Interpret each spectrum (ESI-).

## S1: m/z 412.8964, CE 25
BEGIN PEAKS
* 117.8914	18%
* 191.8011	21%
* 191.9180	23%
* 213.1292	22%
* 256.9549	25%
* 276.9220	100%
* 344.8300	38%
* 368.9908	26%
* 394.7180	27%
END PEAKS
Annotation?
Likely inorganic or metal-containing ion. Estimated probability 0.65. RT 41 s.

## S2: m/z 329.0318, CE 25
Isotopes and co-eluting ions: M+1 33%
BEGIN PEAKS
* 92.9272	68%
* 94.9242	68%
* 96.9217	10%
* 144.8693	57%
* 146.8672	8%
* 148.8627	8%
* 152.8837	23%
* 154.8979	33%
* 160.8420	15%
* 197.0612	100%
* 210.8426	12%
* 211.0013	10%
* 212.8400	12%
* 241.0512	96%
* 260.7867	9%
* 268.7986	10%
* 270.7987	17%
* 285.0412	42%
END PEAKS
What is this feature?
The ion is C16H9O8-. A better scan would help confirm this. Some main peaks are unassigned, so the spectrum may be mixed. RT 45 s.

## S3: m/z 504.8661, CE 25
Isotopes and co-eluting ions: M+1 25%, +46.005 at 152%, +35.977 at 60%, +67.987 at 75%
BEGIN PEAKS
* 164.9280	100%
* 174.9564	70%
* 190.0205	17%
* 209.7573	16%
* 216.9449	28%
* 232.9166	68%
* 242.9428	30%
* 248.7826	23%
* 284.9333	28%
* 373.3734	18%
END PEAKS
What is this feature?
Likely inorganic or metal-containing ion. Estimated probability 0.80. RT 19 s.

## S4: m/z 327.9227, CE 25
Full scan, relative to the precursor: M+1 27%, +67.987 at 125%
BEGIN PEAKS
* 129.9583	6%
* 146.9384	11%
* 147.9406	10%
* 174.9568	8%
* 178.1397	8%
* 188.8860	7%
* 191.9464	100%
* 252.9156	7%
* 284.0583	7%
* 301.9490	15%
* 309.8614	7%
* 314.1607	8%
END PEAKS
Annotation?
Likely inorganic or metal-containing ion. Estimated probability 0.65. RT 9 s.

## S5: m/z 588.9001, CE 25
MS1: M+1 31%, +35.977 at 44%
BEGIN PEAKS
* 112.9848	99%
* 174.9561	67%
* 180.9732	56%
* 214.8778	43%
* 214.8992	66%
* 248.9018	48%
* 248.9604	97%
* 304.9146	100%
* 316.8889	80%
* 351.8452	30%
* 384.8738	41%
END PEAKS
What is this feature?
Likely inorganic or metal-containing ion. Estimated probability 0.80. RT 16 s.

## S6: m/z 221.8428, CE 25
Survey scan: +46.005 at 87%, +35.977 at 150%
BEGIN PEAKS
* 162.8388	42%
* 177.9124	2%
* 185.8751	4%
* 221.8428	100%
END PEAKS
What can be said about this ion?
Likely inorganic or metal-containing ion. Estimated probability 0.80. RT 46 s.

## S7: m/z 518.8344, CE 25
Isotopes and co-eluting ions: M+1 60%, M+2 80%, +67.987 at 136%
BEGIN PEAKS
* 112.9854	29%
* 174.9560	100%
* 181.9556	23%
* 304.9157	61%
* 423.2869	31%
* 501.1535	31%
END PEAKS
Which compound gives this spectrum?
Likely inorganic or metal-containing ion. Estimated probability 0.65. RT 45 s.

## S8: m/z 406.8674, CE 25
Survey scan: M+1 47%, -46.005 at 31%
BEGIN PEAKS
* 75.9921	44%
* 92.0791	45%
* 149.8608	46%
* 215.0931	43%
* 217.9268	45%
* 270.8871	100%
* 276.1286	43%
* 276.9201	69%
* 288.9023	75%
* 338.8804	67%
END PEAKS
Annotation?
Likely inorganic or metal-containing ion. Estimated probability 0.65. RT 28 s.

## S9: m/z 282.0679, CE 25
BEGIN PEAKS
* 92.9273	45%
* 112.9853	12%
* 150.0417	100% = C5H4N5O-
* 150.8859	9%
* 222.0767	5%
* 244.0663	10%
END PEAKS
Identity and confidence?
Best ion formula, uncertain: C10H12N5O3S-. Another ion of the same compound would help confirm this. Estimated probability 0.79. RT 48 s.

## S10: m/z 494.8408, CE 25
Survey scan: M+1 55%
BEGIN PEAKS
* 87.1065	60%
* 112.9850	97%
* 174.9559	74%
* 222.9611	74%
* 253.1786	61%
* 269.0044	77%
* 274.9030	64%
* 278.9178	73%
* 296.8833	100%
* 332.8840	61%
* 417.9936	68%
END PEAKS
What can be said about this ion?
Likely inorganic or metal-containing ion. Estimated probability 0.65. RT 8 s.

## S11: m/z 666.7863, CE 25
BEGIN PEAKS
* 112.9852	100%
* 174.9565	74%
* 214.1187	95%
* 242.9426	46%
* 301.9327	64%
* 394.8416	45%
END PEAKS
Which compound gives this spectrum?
Likely inorganic or metal-containing ion. Estimated probability 0.65. RT 45 s.

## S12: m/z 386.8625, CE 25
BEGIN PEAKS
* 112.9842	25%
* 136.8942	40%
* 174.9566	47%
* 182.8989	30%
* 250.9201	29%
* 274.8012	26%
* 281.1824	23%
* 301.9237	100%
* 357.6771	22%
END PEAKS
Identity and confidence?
Likely inorganic or metal-containing ion. Estimated probability 0.65. RT 42 s.

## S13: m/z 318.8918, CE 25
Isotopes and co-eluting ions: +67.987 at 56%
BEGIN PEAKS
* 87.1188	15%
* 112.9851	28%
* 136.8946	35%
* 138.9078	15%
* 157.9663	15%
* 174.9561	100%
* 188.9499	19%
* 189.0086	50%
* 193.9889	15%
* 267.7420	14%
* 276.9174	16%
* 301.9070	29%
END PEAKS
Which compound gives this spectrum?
Likely inorganic or metal-containing ion. Estimated probability 0.65. RT 45 s.

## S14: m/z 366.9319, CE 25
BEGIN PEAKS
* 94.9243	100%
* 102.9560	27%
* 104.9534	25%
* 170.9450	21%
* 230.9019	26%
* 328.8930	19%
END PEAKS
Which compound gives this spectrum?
Likely inorganic or metal-containing ion. Estimated probability 0.65. RT 49 s.

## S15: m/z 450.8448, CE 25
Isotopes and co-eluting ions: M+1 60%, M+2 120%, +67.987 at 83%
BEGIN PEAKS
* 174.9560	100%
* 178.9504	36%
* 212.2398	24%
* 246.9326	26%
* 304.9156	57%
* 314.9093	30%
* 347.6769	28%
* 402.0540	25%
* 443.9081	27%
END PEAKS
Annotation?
Likely inorganic or metal-containing ion. Estimated probability 0.65. RT 35 s.

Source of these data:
Organism: Homo sapiens
MS platform: ABI Sciex 6600 TripleTOF
Study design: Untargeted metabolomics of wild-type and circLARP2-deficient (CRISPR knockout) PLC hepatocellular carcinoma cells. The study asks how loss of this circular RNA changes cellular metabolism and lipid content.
Material: Cultured cells
Genotype: wild type
Strain: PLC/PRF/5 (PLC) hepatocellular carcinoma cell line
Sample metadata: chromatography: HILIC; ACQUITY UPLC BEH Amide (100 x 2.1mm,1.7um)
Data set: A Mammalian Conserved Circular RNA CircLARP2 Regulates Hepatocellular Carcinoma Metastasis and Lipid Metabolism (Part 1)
